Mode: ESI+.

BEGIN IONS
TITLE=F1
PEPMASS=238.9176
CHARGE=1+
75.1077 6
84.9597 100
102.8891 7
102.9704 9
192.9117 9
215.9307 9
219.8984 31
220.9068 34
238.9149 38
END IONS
Reads as inorganic or metal-containing ion. Eluted at 736 s.

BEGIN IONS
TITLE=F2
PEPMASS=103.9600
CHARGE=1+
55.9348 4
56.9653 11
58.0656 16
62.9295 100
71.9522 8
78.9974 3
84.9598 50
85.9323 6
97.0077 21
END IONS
Reads as inorganic or metal-containing ion. Eluted at 736 s.

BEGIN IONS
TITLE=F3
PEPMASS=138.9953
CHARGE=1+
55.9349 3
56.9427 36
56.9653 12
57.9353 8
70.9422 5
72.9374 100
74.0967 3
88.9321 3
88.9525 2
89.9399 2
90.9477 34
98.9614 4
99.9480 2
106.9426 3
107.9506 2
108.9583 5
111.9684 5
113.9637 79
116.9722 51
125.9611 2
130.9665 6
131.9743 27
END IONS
Reads as inorganic or metal-containing ion. Eluted at 737 s.

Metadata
MS platform: Q Exactive
Preparation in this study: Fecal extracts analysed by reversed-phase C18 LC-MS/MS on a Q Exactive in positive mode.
Run type: standard
Study: ONR Primary - Rat - fecal
